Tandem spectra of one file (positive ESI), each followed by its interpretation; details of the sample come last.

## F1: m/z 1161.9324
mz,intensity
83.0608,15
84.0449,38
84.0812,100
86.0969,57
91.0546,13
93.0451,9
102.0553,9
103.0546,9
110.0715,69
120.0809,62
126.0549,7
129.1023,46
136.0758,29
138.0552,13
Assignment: By mass alone: 138.0552 C7H8NO2+, 136.0758 C8H10NO+, 129.1023 C6H13N2O+, 126.0549 C6H8NO2+, 120.0809 C8H10N+, 110.0715 C5H8N3+, 103.0546 C8H7+, 102.0553 C4H8NO2+, 93.0451 C5H5N2+, 91.0546 C7H7+, 86.0969 C5H12N+, 84.0812 C5H10N+, 84.0449 C4H6NO+, 83.0608 C4H7N2+. tR 6.2 min.

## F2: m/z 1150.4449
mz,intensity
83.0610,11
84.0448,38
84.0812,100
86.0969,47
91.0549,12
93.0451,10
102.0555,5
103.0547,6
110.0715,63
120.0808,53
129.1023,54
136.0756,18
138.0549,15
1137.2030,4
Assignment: By mass alone: 138.0549 C7H8NO2+, 136.0756 C8H10NO+, 129.1023 C6H13N2O+, 120.0808 C8H10N+, 110.0715 C5H8N3+, 103.0547 C8H7+, 93.0451 C5H5N2+, 86.0969 C5H12N+, 84.0812 C5H10N+, 84.0448 C4H6NO+. tR 6.3 min.

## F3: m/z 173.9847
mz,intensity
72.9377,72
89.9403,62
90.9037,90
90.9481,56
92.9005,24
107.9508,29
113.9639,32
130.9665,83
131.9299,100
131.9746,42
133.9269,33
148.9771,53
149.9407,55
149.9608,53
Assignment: Likely inorganic or metal-containing ion. Estimated probability 0.65. tR 7.0 min.

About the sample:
Organism: Mus musculus
MS platform: Q Exactive
Study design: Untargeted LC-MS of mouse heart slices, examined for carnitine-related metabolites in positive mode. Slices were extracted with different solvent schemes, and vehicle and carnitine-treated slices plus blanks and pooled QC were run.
Sample metadata: run type: standard; method: C8 column, positive mode, Q Exactive
Data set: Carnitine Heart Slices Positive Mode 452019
